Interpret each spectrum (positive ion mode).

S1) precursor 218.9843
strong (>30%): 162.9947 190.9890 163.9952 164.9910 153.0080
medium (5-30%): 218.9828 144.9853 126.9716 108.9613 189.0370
Best ion formula, uncertain: C11H4ClO3+. Much of the strong signal is not assigned to this ion. Retention 0.3 min.

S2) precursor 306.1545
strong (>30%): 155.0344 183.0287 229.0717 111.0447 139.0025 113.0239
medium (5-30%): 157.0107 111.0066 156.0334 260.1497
Best ion formula, uncertain: C13H24NO7+. Confidence 0.84. Retention 0.7 min.
Annotated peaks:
  111.0447 = C6H7O2+
  113.0239 = C5H5O3+
  155.0344 = C7H7O4+
  229.0717 = C10H13O6+
  260.1497 = C12H22NO5+

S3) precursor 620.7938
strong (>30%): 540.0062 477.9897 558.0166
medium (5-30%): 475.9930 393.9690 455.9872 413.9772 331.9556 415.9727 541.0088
Reads as inorganic or metal-containing ion. Confidence 0.80. Retention 1.2 min.

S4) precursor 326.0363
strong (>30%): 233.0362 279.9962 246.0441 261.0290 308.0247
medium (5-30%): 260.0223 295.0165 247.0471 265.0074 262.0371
[M+H]+ of C11H11N5O3S2, probably Urothion, CSc1c(C(O)CO)sc2nc3nc(N)[nH]c(=O)c3nc12. Class: Pteridines and derivatives. Confidence 0.75. Retention 1.6 min.
Annotated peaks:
  233.0362 = C9H7N5OS+•
  246.0441 = C10H8N5OS+
  265.0074 = C9H7N5OS2+•
  279.9962 = C9H6N5O2S2+
Ranked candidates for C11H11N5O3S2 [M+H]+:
  Urothion, CSc1c(C(O)CO)sc2nc3nc(N)[nH]c(=O)c3nc12 0.75
  none of these 0.25

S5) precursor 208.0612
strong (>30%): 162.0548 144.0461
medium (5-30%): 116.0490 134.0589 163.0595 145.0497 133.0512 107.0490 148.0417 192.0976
Ion formula C10H10NO4+; adduct and structure open. A better scan would help confirm this. Confidence 0.98. Retention 1.8 min.
Annotated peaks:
  107.0490 = C7H7O+
  116.0490 = C8H6N+
  162.0548 = C9H8NO2+

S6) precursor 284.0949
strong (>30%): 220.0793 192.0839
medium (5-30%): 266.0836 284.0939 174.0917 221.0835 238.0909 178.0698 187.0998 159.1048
C13H18NO4S+; most likely C13H17NO4S as [M+H]+. No structure assigned. Confidence 0.88. Retention 1.8 min.
Annotated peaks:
  174.0917 = C11H12NO+
  192.0839 = C11H14NS+
  220.0793 = C12H14NOS+
  238.0909 = C12H16NO2S+
  266.0836 = C13H16NO3S+
  284.0939 = C13H18NO4S+ precursor

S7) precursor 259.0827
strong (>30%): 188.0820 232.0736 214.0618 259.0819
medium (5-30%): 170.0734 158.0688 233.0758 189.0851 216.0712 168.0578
Best ion formula, uncertain: C12H11N4O3+. A better scan would help confirm this. Retention 1.9 min.

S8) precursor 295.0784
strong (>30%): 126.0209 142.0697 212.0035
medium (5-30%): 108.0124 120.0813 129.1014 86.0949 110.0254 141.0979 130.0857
C10H19N2O4S2+; most likely C10H18N2O4S2 as [M+H]+. No structure assigned. A better scan would help confirm this. Confidence 0.70. Retention 1.9 min.
Annotated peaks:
  108.0124 = C2H6NO2S+
  120.0813 = C8H10N+
  129.1014 = C6H13N2O+
  130.0857 = C6H12NO2+
Ranked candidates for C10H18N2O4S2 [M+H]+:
  CCC(C)C1=NC(C(=O)NCCS(=O)(=O)O)CS1 0.30
  none of these 0.70

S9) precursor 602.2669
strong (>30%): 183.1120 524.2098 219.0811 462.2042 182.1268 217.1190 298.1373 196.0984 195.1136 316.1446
Not annotated. Retention 1.9 min.

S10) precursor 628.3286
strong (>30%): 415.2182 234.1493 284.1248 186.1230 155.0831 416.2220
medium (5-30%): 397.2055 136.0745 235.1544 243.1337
C27H46N7O10+; most likely C27H45N7O10 as [M+H]+. No structure assigned. A better scan would help confirm this. Confidence 0.89. Retention 1.9 min.
Annotated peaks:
  136.0745 = C6H8N4+•
  186.1230 = C8H16N3O2+
  234.1493 = C14H20NO2+
  243.1337 = C11H19N2O4+
  415.2182 = C18H31N4O7+

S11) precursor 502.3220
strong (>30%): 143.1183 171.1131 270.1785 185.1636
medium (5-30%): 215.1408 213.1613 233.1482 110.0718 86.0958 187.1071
C23H44N5O7+; most likely C23H43N5O7 as [M+H]+. No structure assigned. Confidence 0.71. Retention 1.9 min.
Annotated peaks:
  86.0958 = C5H12N+
  110.0718 = C5H8N3+
  143.1183 = C7H15N2O+
  171.1131 = C8H15N2O2+
  187.1071 = C8H15N2O3+
  215.1408 = C13H17N3+•
  270.1785 = C8H24N5O5+

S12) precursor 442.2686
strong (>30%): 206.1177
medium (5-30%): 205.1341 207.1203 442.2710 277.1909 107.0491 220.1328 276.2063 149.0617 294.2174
C25H36N3O4+; most likely C25H35N3O4 as [M+H]+. No structure assigned. Confidence 0.85. Retention 1.9 min.
Annotated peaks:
  107.0491 = C7H7O+
  205.1341 = C12H17N2O+
  206.1177 = C12H16NO2+
  220.1328 = C13H18NO2+
  276.2063 = C16H26N3O+
  277.1909 = C16H25N2O2+
  294.2174 = C16H28N3O2+
  442.2710 = C25H36N3O4+ precursor
Ranked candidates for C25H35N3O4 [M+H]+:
  NCCCCN(CCCNC(=O)CCc1ccc(O)cc1)C(=O)CCc1ccc(O)cc1 (in silico) 0.11
  O=C(CCc1ccc(O)cc1)NCCCCNCCCNC(=O)CCc1ccc(O)cc1 (in silico) 0.05
  none of these 0.84

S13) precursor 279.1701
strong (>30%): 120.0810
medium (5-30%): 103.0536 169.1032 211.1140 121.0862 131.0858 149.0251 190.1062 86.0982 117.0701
[M+H]+ of C15H22N2O3; a weak lead is Phenylalanylisoleucine, CCC(C)C(NC(=O)C(N)Cc1ccccc1)C(=O)O or something close to it. Confidence 0.59. Retention 2.0 min.
Annotated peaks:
  103.0536 = C8H7+
  117.0701 = C9H9+
  120.0810 = C8H10N+
  131.0858 = C10H11+

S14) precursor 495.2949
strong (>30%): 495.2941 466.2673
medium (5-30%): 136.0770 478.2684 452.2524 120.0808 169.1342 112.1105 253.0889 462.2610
Best ion formula, uncertain: C28H39N4O4+. A better scan would help confirm this. Retention 2.0 min.

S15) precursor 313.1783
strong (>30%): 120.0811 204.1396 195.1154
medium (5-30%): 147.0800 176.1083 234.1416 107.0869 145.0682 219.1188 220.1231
Low-mass fragments fit 120.0811 C8H10N+. Often a marker: 120.0811 (phenylalanine immonium); isomers are possible. Retention 2.0 min.

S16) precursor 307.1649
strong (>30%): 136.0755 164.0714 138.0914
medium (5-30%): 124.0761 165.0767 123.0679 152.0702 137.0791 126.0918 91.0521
Best ion formula, uncertain: C16H23N2O4+. A better scan would help confirm this. Confidence 0.73. Retention 2.0 min.
Annotated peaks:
  124.0761 = C7H10NO+
  126.0918 = C7H12NO+
  136.0755 = C8H10NO+
  138.0914 = C8H12NO+
  152.0702 = C8H10NO2+
  164.0714 = C9H10NO2+

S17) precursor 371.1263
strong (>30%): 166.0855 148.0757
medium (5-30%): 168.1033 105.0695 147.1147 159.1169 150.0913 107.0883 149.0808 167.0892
Low-mass fragments fit 159.1169 C12H15+, 105.0695 C8H9+. Retention 2.0 min.

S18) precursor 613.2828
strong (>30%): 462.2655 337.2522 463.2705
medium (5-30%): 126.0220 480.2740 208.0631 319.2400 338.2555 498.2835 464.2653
[M+NH4]+ of C26H45NO10S2; a weak lead is 3-Sulfocholyltaurine, CC(CCC(=O)NCCS(=O)(=O)O)C1CCC2C3C(O)CC4CC(OS(=O)(=O)O)CCC4(C)C3CC(O)C12C or something close to it. Confidence 0.52. Retention 2.2 min.
Annotated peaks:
  126.0220 = C2H8NO3S+
  464.2653 = C25H38NO7+
Ranked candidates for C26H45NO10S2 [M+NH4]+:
  3-Sulfocholyltaurine, CC(CCC(=O)NCCS(=O)(=O)O)C1CCC2C3C(O)CC4CC(OS(=O)(=O)O)CCC4(C)C3CC(O)C12C 0.28
  CC(CCC(=O)NCCS(=O)(=O)O)C1CCC2C3C(OS(=O)(=O)O)CC4CC(O)CCC4(C)C3CC(O)C12C 0.14
  CC(CCC(=O)NCCS(=O)(=O)O)C1CCC2C3C(O)CC4CC(O)CCC4(C)C3CC(OS(=O)(=O)O)C12C (in silico) 0.03
  none of these 0.55

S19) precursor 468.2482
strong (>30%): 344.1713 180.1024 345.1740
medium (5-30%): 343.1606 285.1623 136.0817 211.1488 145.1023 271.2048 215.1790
Unknown. Retention 2.2 min.

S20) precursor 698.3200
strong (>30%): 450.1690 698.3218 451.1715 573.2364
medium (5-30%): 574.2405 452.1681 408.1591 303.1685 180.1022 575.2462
C35H48N5O8S+; most likely C35H47N5O8S as [M+H]+. No structure assigned. Confidence 0.71. Retention 2.2 min.
Annotated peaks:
  180.1022 = C10H14NO2+
  408.1591 = C19H26N3O5S+
  450.1690 = C21H28N3O6S+
  573.2364 = C28H37N4O7S+
  574.2405 = C32H36N3O5S+
  698.3218 = C35H48N5O8S+ precursor
Ranked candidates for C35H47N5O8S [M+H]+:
  C=CC1=C(C)C(Cc2[nH]c(Cc3[nH]c(CC4NC(=O)C(CC)=C4C)c(C)c3CCC(=O)O)c(CCC(=O)NCCS(=O)(=O)O)c2C)NC1=O (in silico) 0.15
  none of these 0.85

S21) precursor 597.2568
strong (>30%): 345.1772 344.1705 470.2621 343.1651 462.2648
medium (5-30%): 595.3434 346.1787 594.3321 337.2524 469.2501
Best ion formula, uncertain: C27H46KN2O8S+. Confidence 0.58. Retention 2.2 min.
Annotated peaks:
  343.1651 = C14H28KN2O5+
  344.1705 = C16H26NO7+
  469.2501 = C22H42KN2O4S+
Ranked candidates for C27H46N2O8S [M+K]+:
  CC(CCC(=O)NCCS(=O)(=O)O)C1CCC2C3C(O)CC4CC(OC(N)=O)CCC4(C)C3CC(O)C12C (in silico) 0.17
  none of these 0.83

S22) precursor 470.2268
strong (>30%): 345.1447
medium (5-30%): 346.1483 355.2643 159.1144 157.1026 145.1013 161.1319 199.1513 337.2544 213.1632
Low-mass fragments fit 161.1319 C12H17+, 145.1013 C11H13+. Retention 2.3 min.

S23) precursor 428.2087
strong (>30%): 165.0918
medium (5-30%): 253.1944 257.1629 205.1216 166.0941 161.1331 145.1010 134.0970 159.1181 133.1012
C21H34NO6S+; most likely C21H33NO6S as [M+H]+. No structure assigned. Confidence 0.79. Retention 2.3 min.
Annotated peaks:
  133.1012 = C10H13+
  134.0970 = C9H12N+
  145.1010 = C11H13+
  161.1331 = C12H17+
  165.0918 = C10H13O2+
  205.1216 = C13H17O2+
  253.1944 = C19H25+
Ranked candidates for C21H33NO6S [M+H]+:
  Cc1c(C)c2c(c(C)c1O)CCC(C)(CCCC(C)C(=O)NCCS(=O)(=O)O)O2 (in silico) 0.12
  none of these 0.88

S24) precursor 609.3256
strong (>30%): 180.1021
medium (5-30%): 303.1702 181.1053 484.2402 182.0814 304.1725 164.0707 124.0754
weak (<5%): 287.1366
C33H45N4O7+; most likely C33H44N4O7 as [M+H]+. No structure assigned. Class: Tetrapyrroles and derivatives. Confidence 0.87. Retention 2.3 min.
Annotated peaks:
  124.0754 = C7H10NO+
  164.0707 = C9H10NO2+
  180.1021 = C10H14NO2+
  182.0814 = C9H12NO3+
  303.1702 = C17H23N2O3+
Ranked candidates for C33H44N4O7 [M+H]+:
  CCC1=C(C)C(Cc2[nH]c(Cc3[nH]c(CC4NC(=O)C(C)=C4CCO)c(C)c3CCC(=O)O)c(CCC(=O)O)c2C)NC1=O 0.30
  CC=C1C(=O)NC(Cc2[nH]c(Cc3[nH]c(=CC4NC(=O)C(C)C4CC)c(=CO)c3CCC(=O)O)c(CCC(=O)O)c2C)C1C 0.04
  CCC1C(=O)NC(Cc2[nH]c(Cc3[nH]c(C=C4NC(=O)C(C)C4CC)c(C)c3CCC(=O)O)c(CCC(=O)O)c2C)C1=CO 0.04
  none of these 0.62

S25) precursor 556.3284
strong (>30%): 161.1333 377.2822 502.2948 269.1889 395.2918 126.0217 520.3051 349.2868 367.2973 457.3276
C29H50NO7S+; most likely C29H49NO7S as [M+H]+. No structure assigned. Class: Steroids and steroid derivatives. Confidence 0.83. Retention 2.4 min.
Annotated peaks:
  126.0217 = C2H8NO3S+
  161.1333 = C12H17+
  269.1889 = C19H25O+
  377.2822 = C27H37O+
  502.2948 = C26H46O7S+•
Ranked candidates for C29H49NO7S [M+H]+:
  CC(=CCCC(C)C1CCC2C3C(O)C(O)C4CC(O)CCC4(C)C3CCC12C)C(=O)NCCS(=O)(=O)O (in silico) 0.07
  CC(CCCC(C)C1CCC2C3C(=O)CC4CC(O)CCC4(C)C3CC(O)C12C)C(=O)NCCS(=O)(=O)O (in silico) 0.03
  none of these 0.90

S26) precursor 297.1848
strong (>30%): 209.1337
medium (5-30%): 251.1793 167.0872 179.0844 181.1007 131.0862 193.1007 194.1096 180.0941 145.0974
Ion formula C20H25O2+; adduct and structure open. A better scan would help confirm this. Confidence 0.96. Retention 2.4 min.
Annotated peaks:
  131.0862 = C10H11+
  180.0941 = C14H12+•
  181.1007 = C14H13+
  193.1007 = C15H13+
  194.1096 = C15H14+•
  209.1337 = C16H17+
  251.1793 = C19H23+

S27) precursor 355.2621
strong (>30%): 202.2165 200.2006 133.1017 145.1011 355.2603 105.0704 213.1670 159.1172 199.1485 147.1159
Low-mass fragments fit 159.1172 C12H15+, 145.1011 C11H13+, 133.1017 C10H13+, 105.0704 C8H9+. Retention 2.4 min.

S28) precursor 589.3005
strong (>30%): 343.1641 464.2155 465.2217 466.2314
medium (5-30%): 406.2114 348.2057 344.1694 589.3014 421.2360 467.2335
C33H41N4O6+; most likely C33H40N4O6 as [M+H]+. No structure assigned. Retention 2.4 min.

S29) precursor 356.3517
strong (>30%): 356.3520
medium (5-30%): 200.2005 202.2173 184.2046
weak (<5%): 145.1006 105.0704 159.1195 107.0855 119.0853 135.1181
Best ion formula, uncertain: C22H46NO2+. Retention 2.4 min.

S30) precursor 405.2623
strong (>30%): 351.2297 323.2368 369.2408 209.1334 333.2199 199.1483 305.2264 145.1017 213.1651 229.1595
C24H37O5+; most likely C24H36O5 as [M+H]+. No structure assigned. Class: Steroids and steroid derivatives. Confidence 0.88. Retention 2.4 min.
Annotated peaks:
  145.1017 = C11H13+
  199.1483 = C15H19+
  209.1334 = C16H17+
  213.1651 = C16H21+
  229.1595 = C16H21O+
  305.2264 = C23H29+
  323.2368 = C23H31O+
  333.2199 = C24H29O+
  369.2408 = C24H33O3+
Ranked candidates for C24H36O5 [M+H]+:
  7beta-hydroxy-3,12-dioxo-5beta-cholan-24-oate, CC(CCC(=O)O)C1CCC2C3C(O)CC4CC(=O)CCC4(C)C3CC(=O)C12C 0.10
  none of these 0.90

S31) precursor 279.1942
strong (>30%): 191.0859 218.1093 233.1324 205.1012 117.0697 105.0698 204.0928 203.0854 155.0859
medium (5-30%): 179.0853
Low-mass fragments fit 117.0697 C9H9+, 105.0698 C8H9+. Retention 2.4 min.

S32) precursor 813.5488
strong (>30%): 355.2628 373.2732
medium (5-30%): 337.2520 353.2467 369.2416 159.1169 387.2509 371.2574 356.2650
Best ion formula, uncertain: C48H77O10+. A better scan would help confirm this. Confidence 0.84. Retention 2.5 min.
Annotated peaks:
  159.1169 = C12H15+
  337.2520 = C24H33O+
  353.2467 = C24H33O2+
  355.2628 = C24H35O2+
  369.2416 = C24H33O3+
  371.2574 = C24H35O3+
  373.2732 = C24H37O3+
Ranked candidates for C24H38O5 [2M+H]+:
  CC(CCC(=O)O)C1CCC2C3C(O)C(=O)C4CC(O)CCC4(C)C3CCC12C 0.10
  none of these 0.90

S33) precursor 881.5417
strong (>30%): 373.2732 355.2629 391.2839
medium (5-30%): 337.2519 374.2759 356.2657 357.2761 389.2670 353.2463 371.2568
Not annotated. Retention 2.6 min.

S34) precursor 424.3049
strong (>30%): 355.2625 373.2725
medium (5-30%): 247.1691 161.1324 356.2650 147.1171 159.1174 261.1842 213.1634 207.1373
Best ion formula, uncertain: C24H42NO5+. Retention 2.6 min.

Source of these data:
Organism or sample type: Mus musculus
Mass spectrometer: impact
Study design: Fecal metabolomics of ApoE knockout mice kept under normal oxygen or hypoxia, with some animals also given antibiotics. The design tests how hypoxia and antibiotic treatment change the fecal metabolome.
This injection: material: feces; genotype: ApoE knockout
Project: ApoE-Knockout Mice Hypoxia Antibiotics
Keywords: Fecal, Mouse, Hypoxia
Repository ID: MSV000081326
